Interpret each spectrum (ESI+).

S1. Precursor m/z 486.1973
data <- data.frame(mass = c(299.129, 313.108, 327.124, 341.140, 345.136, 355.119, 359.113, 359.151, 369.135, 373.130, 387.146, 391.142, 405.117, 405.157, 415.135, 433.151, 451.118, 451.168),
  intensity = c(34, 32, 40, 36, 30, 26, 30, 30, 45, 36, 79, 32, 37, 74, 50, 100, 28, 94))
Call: Likely formula C22H28O11 ([M+NH4]+, ion C22H32NO11+). Eluted at 4.4 min.

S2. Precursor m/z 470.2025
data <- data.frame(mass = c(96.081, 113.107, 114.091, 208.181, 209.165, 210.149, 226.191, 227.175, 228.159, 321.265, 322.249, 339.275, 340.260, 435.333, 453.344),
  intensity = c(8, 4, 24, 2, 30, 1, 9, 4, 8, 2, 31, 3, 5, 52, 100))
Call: Ion formula C22H32NO10+; adduct and structure open. A better scan would help confirm this. Much of the strong signal is not assigned to this ion. Eluted at 4.4 min.

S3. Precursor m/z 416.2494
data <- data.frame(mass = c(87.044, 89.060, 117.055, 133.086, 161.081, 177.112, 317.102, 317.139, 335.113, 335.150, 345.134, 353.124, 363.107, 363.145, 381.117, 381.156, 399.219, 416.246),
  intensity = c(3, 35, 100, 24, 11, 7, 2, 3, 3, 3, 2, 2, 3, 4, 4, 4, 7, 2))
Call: Tentatively COC(=O)COCCOCCOCCOCCOCCOCCOCCO or a related isomer (C17H34O10, [M+NH4]+). Class: Carboxylic acids and derivatives. Eluted at 4.4 min.
Peak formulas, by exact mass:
89.060 C4H9O2+
117.055 C5H9O3+
133.086 C6H13O3+
161.081 C7H13O4+
177.112 C8H17O4+
416.246 C17H38NO10+ (precursor)
Chance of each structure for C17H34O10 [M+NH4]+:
COC(=O)COCCOCCOCCOCCOCCOCCOCCO: 0.38
not listed: 0.62

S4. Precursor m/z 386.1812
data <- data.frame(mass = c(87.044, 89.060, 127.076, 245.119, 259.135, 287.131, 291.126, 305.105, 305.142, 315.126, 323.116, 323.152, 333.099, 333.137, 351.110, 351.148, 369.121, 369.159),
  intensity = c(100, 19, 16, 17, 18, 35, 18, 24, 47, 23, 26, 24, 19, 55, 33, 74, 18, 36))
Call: Ion formula C18H28NO8+; adduct and structure open. A better scan would help confirm this. Eluted at 4.4 min.

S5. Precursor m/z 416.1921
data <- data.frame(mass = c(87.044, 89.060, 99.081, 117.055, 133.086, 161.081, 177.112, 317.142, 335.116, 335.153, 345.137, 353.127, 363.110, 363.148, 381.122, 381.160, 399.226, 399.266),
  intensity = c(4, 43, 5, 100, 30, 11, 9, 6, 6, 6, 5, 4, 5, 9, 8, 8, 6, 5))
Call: Best ion formula, uncertain: C19H30NO9+. Eluted at 4.4 min.
Peak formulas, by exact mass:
89.060 C4H9O2+
99.081 C6H11O+
117.055 C5H9O3+
133.086 C6H13O3+
161.081 C7H13O4+
177.112 C8H17O4+
Chance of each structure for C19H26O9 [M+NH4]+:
COC(=O)COCCOCCOCCOCCOC(=O)C(=O)c1ccccc1: 0.31
not listed: 0.69

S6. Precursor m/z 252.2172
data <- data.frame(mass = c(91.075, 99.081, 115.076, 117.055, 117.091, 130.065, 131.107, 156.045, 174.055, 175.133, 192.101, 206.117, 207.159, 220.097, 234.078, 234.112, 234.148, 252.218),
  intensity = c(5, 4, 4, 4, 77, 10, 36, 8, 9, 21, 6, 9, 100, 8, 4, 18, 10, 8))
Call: Likely formula C12H26O4 ([M+NH4]+, ion C12H30NO4+). Class: Organooxygen compounds. Eluted at 4.5 min.
Peak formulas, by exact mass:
91.075 C4H11O2+
99.081 C6H11O+
117.091 C6H13O2+
131.107 C7H15O2+
175.133 C9H19O3+ (C3H11NO lost)
207.159 C10H23O4+ (C2H7N lost)
252.218 C12H30NO4+ (precursor)

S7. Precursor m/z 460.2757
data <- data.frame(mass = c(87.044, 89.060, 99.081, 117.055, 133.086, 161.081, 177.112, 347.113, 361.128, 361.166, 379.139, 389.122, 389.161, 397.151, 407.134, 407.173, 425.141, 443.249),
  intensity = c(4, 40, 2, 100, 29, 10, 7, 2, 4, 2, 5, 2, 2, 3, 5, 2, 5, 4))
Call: Likely COC(=O)COCCOCCOCCOCCOCCOCCOCCOCCO (C19H38O11, [M+NH4]+). Class: Carboxylic acids and derivatives. Eluted at 4.6 min.
Peak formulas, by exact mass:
87.044 C4H7O2+
89.060 C4H9O2+ (*CCOCCO)
117.055 C5H9O3+
133.086 C6H13O3+ (*CCOCCOCCO)
161.081 C7H13O4+
177.112 C8H17O4+ (*CCOCCOCCOCCO)
Chance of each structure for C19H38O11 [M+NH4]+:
COC(=O)COCCOCCOCCOCCOCCOCCOCCOCCO: 0.72
O=C(O)CCOCCOCCOCCOCCOCCOCCOCCOCCO: 0.05
not listed: 0.23

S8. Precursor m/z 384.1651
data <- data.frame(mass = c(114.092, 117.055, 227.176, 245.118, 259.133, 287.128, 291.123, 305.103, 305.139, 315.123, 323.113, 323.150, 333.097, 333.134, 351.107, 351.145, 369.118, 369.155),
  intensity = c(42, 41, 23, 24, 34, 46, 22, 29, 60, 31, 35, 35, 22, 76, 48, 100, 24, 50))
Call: Best ion formula, uncertain: C18H26NO8+. Eluted at 4.6 min.
Peak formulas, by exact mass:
117.055 C5H9O3+
245.118 C15H17O3+
259.133 C16H19O3+
287.128 C17H19O4+ (CH7NO4 lost)
291.123 C16H19O5+ (C2H7NO3 lost)
305.103 C16H17O6+ (C2H9NO2 lost)
305.139 C17H21O5+ (CH5NO3 lost)
323.113 C16H19O7+ (C2H7NO lost)
323.150 C17H23O6+ (CH3NO2 lost)

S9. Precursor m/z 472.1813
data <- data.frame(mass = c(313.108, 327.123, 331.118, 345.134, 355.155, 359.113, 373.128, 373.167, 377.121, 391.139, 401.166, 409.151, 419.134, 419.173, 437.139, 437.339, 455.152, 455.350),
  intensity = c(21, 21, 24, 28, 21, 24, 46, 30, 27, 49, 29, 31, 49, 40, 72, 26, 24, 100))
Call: Likely formula C21H26O11 ([M+NH4]+, ion C21H30NO11+). Eluted at 4.6 min.
Peak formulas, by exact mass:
313.108 C18H17O5+
327.123 C19H19O5+
331.118 C18H19O6+
345.134 C19H21O6+
359.113 C19H19O7+
373.128 C20H21O7+ (CH9NO4 lost)
391.139 C20H23O8+ (CH7NO3 lost)
409.151 C20H25O9+ (CH5NO2 lost)
419.134 C21H23O9+ (2 H2O + NH3 lost)

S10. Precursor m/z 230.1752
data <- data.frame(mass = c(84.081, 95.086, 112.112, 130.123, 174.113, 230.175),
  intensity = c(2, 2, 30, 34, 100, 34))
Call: Likely Icaridin, CCC(C)OC(=O)N1CCCCC1CCO (C12H23NO3, [M+H]+). Class: Piperidines. Eluted at 4.6 min.
Peak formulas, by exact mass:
112.112 C7H14N+
130.123 C7H16NO+ (*N1CCCCC1CCO)
174.113 C8H16NO3+ (*OC(=O)N1CCCCC1CCO)
230.175 C12H24NO3+ (precursor)
Chance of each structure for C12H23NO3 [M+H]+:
Icaridin, CCC(C)OC(=O)N1CCCCC1CCO: 0.81
not listed: 0.19

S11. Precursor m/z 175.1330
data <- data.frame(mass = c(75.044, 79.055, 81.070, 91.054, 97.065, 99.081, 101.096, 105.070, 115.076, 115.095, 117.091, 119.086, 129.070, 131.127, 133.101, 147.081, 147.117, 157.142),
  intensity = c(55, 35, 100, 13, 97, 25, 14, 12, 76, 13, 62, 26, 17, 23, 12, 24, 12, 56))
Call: Likely formula C9H18O3 ([M+H]+, ion C9H19O3+). Eluted at 4.6 min.
Peak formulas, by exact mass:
75.044 C3H7O2+
79.055 C6H7+ (C3H12O3 lost)
81.070 C6H9+ (C3H10O3 lost)
91.054 C7H7+ (C2H12O3 lost)
97.065 C6H9O+ (C3H10O2 lost)
99.081 C6H11O+ (C3H8O2 lost)
101.096 C6H13O+ (C3H6O2 lost)
105.070 C8H9+ (CH10O3 lost)
115.076 C6H11O2+ (C3H8O lost)
117.091 C6H13O2+ (C3H6O lost)

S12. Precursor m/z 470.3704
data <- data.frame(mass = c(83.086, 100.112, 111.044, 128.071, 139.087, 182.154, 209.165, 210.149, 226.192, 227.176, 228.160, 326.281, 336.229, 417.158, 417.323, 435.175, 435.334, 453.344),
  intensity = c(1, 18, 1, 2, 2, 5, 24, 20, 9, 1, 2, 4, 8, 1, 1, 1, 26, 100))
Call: [M+NH4]+ of C24H44N4O4; best candidate, uncertain: O=C1CCCCC(=O)NCCCCCCNC(=O)CCCCC(=O)NCCCCCCN1. Class: Lactams. Eluted at 4.7 min.
Peak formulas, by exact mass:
100.112 C6H14N+
182.154 C11H20NO+
209.165 C12H21N2O+
210.149 C12H20NO2+
226.192 C12H24N3O+
326.281 C18H36N3O2+
435.334 C24H43N4O3+ (H2O + NH3 lost)
453.344 C24H45N4O4+ (NH3 lost)
Chance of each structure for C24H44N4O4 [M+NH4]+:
O=C1CCCCC(=O)NCCCCCCNC(=O)CCCCC(=O)NCCCCCCN1: 0.68
not listed: 0.32

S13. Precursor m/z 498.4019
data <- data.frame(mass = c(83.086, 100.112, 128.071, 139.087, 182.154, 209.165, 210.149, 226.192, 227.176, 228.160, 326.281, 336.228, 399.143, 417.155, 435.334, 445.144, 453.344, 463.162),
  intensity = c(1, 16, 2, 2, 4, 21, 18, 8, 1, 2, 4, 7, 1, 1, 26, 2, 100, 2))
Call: Mass differences fit C2H7N to 453.344. By mass alone: 100.112 C6H14N+. Eluted at 4.7 min.

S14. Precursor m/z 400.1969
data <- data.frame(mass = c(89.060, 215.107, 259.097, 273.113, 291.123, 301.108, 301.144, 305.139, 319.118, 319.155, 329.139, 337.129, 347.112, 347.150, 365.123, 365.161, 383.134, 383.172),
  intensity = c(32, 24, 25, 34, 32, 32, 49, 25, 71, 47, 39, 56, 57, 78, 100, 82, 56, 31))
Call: Likely formula C19H26O8 ([M+NH4]+, ion C19H30NO8+). Eluted at 4.7 min.
Peak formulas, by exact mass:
89.060 C4H9O2+
215.107 C14H15O2+
273.113 C16H17O4+
291.123 C16H19O5+
301.108 C17H17O5+ (C2H13NO3 lost)
301.144 C18H21O4+ (CH9NO4 lost)
305.139 C17H21O5+ (C2H9NO3 lost)
319.118 C17H19O6+ (C2H11NO2 lost)
319.155 C18H23O5+ (CH7NO3 lost)
329.139 C19H21O5+ (H9NO3 lost)
337.129 C17H21O7+ (C2H9NO lost)
347.150 C19H23O6+ (2 H2O + NH3 lost)

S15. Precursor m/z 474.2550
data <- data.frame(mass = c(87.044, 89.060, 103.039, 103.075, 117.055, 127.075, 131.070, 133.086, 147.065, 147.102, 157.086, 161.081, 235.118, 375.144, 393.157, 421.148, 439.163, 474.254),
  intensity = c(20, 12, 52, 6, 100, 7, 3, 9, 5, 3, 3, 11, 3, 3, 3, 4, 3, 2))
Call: Tentatively COC(=O)COCCOCCOCCOCCOCCOCCOCCOCC(=O)O or a related isomer (C19H36O12, [M+NH4]+). Class: Carboxylic acids and derivatives. Eluted at 4.8 min.
Peak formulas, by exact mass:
87.044 C4H7O2+
89.060 C4H9O2+
103.039 C4H7O3+
103.075 C5H11O2+
117.055 C5H9O3+
127.075 C7H11O2+
133.086 C6H13O3+
147.065 C6H11O4+
161.081 C7H13O4+
474.254 C19H40NO12+ (precursor)
Chance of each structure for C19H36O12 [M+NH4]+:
COC(=O)COCCOCCOCCOCCOCCOCCOCCOCC(=O)O: 0.21
not listed: 0.79

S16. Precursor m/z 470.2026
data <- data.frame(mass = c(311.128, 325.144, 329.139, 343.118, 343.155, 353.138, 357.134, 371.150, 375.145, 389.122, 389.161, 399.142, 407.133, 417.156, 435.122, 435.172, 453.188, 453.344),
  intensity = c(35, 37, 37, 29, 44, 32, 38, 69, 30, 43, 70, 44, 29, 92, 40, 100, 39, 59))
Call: Ion formula C22H32NO10+; adduct and structure open. Eluted at 4.8 min.
Peak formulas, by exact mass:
311.128 C19H19O4+
325.144 C20H21O4+
329.139 C19H21O5+
343.118 C19H19O6+
343.155 C20H23O5+
353.138 C21H21O5+
357.134 C20H21O6+
371.150 C21H23O6+ (CH9NO4 lost)
375.145 C20H23O7+ (C2H9NO3 lost)
389.161 C21H25O7+ (CH7NO3 lost)
407.133 C20H23O9+ (C2H9NO lost)

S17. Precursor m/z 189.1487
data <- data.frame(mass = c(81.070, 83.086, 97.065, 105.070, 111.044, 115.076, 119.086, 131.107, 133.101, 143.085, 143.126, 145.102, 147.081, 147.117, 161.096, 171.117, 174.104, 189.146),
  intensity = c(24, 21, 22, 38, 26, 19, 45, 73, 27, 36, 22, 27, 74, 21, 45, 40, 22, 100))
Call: By mass alone: 131.107 C7H15O2+, 115.076 C6H11O2+, 83.086 C6H11+. Eluted at 4.8 min.

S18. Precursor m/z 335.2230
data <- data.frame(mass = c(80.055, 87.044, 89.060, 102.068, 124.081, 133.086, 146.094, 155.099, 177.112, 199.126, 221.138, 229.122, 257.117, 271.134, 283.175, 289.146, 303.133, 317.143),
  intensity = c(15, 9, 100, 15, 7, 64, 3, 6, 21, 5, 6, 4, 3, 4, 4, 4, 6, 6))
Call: Likely formula C20H30O4 ([M+H]+, ion C20H31O4+). Eluted at 4.8 min.
Peak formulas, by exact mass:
87.044 C4H7O2+
Chance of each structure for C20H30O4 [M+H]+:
Prostaglandin J2, CCCCCC(O)C=CC1C(=O)C=CC1CC=CCCCC(=O)O: 0.27
not listed: 0.73

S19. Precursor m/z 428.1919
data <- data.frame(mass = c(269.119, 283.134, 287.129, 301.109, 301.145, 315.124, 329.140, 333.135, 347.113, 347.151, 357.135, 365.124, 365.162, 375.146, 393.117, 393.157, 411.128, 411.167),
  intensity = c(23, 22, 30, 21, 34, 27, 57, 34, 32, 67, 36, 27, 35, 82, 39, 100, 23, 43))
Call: Likely formula C20H26O9 ([M+NH4]+, ion C20H30NO9+). Eluted at 4.8 min.

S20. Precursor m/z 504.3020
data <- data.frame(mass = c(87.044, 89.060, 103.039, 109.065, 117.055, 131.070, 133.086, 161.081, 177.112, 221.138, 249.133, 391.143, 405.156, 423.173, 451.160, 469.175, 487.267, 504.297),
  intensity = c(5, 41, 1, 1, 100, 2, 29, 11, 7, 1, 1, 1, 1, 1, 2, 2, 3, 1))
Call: Likely COC(=O)COCCOCCOCCOCCOCCOCCOCCOCCOCCO (C21H42O12, [M+NH4]+). Class: Carboxylic acids and derivatives. Eluted at 4.8 min.
Peak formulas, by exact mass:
87.044 C4H7O2+
89.060 C4H9O2+ (*CCOCCO)
117.055 C5H9O3+
133.086 C6H13O3+ (*CCOCCOCCO)
161.081 C7H13O4+
177.112 C8H17O4+ (*CCOCCOCCOCCO)
504.297 C21H46NO12+ (precursor)
Chance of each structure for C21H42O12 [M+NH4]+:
COC(=O)COCCOCCOCCOCCOCCOCCOCCOCCOCCO: 0.78
not listed: 0.22

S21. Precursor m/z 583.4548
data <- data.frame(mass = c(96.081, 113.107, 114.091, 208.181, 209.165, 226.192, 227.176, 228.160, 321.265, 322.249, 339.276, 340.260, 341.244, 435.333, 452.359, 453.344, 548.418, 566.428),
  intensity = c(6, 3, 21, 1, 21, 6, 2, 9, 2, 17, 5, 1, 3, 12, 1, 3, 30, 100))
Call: Likely formula C30H55N5O5 ([M+NH4]+, ion C30H59N6O5+). Eluted at 4.8 min.
Peak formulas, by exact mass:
96.081 C6H10N+
114.091 C6H12NO+
209.165 C12H21N2O+
226.192 C12H24N3O+
228.160 C12H22NO3+
322.249 C18H32N3O2+
339.276 C18H35N4O2+
435.333 C24H43N4O3+
548.418 C30H54N5O4+ (H2O + NH3 lost)
566.428 C30H56N5O5+ (NH3 lost)
Chance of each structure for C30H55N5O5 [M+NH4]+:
O=C1CCCCCNC(=O)CCCCCNC(=O)CCCCCNC(=O)CCCCCNC(=O)CCCCCN1: 0.49
not listed: 0.51

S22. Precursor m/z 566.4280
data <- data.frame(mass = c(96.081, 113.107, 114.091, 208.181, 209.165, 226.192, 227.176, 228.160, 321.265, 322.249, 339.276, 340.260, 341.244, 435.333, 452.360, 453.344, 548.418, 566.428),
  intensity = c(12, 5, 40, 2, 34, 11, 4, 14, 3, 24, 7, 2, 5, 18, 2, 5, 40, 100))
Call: Best ion formula, uncertain: C30H56N5O5+. Eluted at 4.9 min.
Peak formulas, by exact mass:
96.081 C6H10N+
113.107 C6H13N2+
114.091 C6H12NO+
208.181 C12H22N3+
209.165 C12H21N2O+
226.192 C12H24N3O+
227.176 C12H23N2O2+
228.160 C12H22NO3+
321.265 C18H33N4O+
322.249 C18H32N3O2+
339.276 C18H35N4O2+
340.260 C18H34N3O3+
341.244 C18H33N2O4+
435.333 C24H43N4O3+
452.360 C24H46N5O3+
453.344 C24H45N4O4+
548.418 C30H54N5O4+ (H2O lost)
566.428 C30H56N5O5+ (precursor)

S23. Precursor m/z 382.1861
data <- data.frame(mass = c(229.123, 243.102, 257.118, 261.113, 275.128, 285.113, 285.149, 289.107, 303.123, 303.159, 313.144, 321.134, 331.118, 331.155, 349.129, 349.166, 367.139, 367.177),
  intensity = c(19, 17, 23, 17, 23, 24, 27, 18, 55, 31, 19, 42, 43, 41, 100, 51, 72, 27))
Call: Best ion formula, uncertain: C19H28NO7+. Eluted at 4.9 min.
Peak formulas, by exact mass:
229.123 C15H17O2+
257.118 C16H17O3+
261.113 C15H17O4+
275.128 C16H19O4+
285.113 C17H17O4+ (C2H11NO3 lost)
285.149 C18H21O3+ (CH7NO4 lost)
289.107 C16H17O5+ (C3H11NO2 lost)
303.123 C17H19O5+ (C2H9NO2 lost)
303.159 C18H23O4+ (CH5NO3 lost)
321.134 C17H21O6+ (C2H7NO lost)

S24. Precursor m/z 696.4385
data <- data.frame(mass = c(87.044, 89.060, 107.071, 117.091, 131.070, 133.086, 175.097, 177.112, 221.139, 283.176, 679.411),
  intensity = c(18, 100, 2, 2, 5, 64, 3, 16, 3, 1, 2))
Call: Likely HO-PEG15-OH, OCCOCCOCCOCCOCCOCCOCCOCCOCCOCCOCCOCCOCCOCCOCCO (C30H62O16, [M+NH4]+). Class: Organooxygen compounds. Eluted at 4.9 min.
Peak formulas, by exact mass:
87.044 C4H7O2+
89.060 C4H9O2+ (*CCOCCO)
131.070 C6H11O3+
133.086 C6H13O3+ (*CCOCCOCCO)
177.112 C8H17O4+ (*CCOCCOCCOCCO)
Chance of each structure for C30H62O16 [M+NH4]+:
HO-PEG15-OH, OCCOCCOCCOCCOCCOCCOCCOCCOCCOCCOCCOCCOCCOCCOCCO: 0.89
not listed: 0.11

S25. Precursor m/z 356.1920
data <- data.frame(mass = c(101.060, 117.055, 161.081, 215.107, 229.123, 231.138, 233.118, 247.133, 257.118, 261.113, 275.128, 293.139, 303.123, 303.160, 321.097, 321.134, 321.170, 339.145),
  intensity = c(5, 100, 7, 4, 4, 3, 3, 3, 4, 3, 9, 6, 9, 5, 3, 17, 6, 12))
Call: Tentatively COC(=O)COCCOCCOCCOCCOCC(=O)OC or a related isomer (C14H26O9, [M+NH4]+). Eluted at 4.9 min.
Peak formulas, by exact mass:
101.060 C5H9O2+
117.055 C5H9O3+
161.081 C7H13O4+
Chance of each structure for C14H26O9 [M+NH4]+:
COC(=O)COCCOCCOCCOCCOCC(=O)OC: 0.08
O=C(O)CCOCCOCCOCCOCCOCCC(=O)O: 0.05
not listed: 0.87

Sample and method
Source given for the study: environmental samples
Mass spectrometer: Q Exactive
Study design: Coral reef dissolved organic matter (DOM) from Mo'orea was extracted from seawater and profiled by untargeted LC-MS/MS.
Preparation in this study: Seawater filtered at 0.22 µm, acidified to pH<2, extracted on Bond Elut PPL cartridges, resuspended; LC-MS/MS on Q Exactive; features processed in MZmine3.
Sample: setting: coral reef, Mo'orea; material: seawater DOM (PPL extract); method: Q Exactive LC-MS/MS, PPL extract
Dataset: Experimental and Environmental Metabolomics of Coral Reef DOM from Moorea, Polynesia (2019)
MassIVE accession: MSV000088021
